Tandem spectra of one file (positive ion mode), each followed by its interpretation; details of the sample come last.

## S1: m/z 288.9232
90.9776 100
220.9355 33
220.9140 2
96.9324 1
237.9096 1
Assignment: Reads as inorganic or metal-containing ion. Estimated probability 0.65. Eluted at 354 s.

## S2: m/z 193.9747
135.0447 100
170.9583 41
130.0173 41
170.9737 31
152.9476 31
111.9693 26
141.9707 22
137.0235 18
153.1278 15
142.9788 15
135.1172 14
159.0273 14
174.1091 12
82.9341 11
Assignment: Reads as inorganic or metal-containing ion. Estimated probability 0.80. Eluted at 323 s.

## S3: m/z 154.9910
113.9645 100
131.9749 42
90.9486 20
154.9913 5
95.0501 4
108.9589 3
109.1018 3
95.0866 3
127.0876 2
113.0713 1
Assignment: Reads as inorganic or metal-containing ion. Estimated probability 0.80. Eluted at 375 s.

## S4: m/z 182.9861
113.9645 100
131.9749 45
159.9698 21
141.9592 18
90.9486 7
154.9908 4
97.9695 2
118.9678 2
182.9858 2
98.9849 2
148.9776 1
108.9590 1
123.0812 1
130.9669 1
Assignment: Reads as inorganic or metal-containing ion. Estimated probability 0.80. Eluted at 383 s.

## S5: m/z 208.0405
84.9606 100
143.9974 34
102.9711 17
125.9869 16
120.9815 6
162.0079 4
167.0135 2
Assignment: Probably not a sample metabolite as such: calcium adduct ion, CaC7H10N3O2+. Estimated probability 0.80. Eluted at 363 s.

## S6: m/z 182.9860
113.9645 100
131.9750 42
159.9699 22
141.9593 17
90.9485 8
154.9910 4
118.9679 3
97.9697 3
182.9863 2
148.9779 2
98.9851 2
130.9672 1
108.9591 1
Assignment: Reads as inorganic or metal-containing ion. Estimated probability 0.80. Eluted at 369 s.

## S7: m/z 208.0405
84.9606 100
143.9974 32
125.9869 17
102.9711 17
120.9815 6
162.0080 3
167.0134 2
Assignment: Probably not a sample metabolite as such: calcium adduct ion, CaC7H10N3O2+. Estimated probability 0.80. Eluted at 356 s.

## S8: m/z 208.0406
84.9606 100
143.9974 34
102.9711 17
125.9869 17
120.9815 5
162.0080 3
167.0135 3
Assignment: Probably not a sample metabolite as such: calcium adduct ion, CaC7H10N3O2+. Estimated probability 0.80. Eluted at 384 s.

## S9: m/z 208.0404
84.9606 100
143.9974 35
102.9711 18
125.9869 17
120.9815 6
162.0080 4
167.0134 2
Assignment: Probably not a sample metabolite as such: calcium adduct ion, CaC7H10N3O2+. Estimated probability 0.80. Eluted at 334 s.

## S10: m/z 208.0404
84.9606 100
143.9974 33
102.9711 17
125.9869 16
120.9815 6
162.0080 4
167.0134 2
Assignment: Probably not a sample metabolite as such: calcium adduct ion, CaC7H10N3O2+. Estimated probability 0.80. Eluted at 370 s.

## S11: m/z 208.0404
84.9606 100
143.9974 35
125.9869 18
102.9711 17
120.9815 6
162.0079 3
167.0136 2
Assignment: Probably not a sample metabolite as such: calcium adduct ion, CaC7H10N3O2+. Estimated probability 0.80. Eluted at 320 s.

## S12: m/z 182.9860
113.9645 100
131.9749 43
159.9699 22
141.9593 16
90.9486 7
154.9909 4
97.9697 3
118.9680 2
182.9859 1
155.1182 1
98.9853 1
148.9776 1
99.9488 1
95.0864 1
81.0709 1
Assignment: Reads as inorganic or metal-containing ion. Estimated probability 0.80. Eluted at 354 s.

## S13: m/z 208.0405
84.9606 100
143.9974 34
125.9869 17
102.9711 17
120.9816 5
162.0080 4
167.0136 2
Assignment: Probably not a sample metabolite as such: calcium adduct ion, CaC7H10N3O2+. Estimated probability 0.80. Eluted at 341 s.

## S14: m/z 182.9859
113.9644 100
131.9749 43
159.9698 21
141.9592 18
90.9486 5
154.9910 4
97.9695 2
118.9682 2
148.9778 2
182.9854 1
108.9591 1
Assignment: Reads as inorganic or metal-containing ion. Estimated probability 0.80. Eluted at 362 s.

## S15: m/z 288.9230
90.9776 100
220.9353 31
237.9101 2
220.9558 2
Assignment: Reads as inorganic or metal-containing ion. Estimated probability 0.65. Eluted at 368 s.

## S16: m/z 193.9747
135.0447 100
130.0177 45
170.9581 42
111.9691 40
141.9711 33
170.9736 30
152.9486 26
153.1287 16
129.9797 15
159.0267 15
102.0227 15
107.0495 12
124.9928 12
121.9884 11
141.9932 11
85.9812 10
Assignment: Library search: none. No formula scored well. Eluted at 353 s.

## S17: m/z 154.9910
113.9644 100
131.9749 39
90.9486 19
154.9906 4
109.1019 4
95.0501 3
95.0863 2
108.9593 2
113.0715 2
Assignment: Reads as inorganic or metal-containing ion. Estimated probability 0.80. Eluted at 351 s.

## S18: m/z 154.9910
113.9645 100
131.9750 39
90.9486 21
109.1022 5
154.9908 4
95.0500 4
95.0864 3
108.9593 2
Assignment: Probably not a sample metabolite as such: iron adduct ion, FeC4H7N2O+. Estimated probability 0.92. Eluted at 361 s.

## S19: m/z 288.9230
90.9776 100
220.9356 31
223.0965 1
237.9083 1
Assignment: Reads as inorganic or metal-containing ion. This scan alone may not settle the call. Estimated probability 0.78. Eluted at 379 s.

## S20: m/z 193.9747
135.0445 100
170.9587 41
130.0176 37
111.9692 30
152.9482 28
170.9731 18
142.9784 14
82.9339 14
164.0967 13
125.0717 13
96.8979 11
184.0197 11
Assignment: Reads as inorganic or metal-containing ion. This scan alone may not settle the call. Estimated probability 0.78. Eluted at 345 s.

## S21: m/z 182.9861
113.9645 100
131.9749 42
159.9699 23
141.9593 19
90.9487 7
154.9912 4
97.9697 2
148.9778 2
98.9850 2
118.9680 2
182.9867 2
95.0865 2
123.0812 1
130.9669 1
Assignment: Reads as inorganic or metal-containing ion. Estimated probability 0.80. Eluted at 347 s.

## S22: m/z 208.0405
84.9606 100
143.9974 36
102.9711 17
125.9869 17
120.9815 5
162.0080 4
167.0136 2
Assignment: Probably not a sample metabolite as such: calcium adduct ion, CaC7H10N3O2+. Estimated probability 0.80. Eluted at 313 s.

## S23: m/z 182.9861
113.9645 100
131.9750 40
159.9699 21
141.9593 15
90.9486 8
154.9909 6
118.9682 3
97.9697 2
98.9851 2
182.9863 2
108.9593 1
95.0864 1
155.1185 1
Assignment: Reads as inorganic or metal-containing ion. Estimated probability 0.80. Eluted at 390 s.

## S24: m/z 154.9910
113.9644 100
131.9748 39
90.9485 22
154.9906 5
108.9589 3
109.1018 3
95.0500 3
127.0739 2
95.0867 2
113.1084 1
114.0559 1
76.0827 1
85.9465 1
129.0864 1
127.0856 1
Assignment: Reads as inorganic or metal-containing ion. Estimated probability 0.80. Eluted at 368 s.

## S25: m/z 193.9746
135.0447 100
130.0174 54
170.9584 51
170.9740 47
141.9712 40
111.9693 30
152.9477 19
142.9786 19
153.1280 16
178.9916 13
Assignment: Reads as inorganic or metal-containing ion. Estimated probability 0.80. Eluted at 337 s.

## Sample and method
Instrument: Q Exactive
Sample metadata: run type: blank
Title: Florida Citrus Strains crude extracts - 02212020
Tags: citrus
Accession: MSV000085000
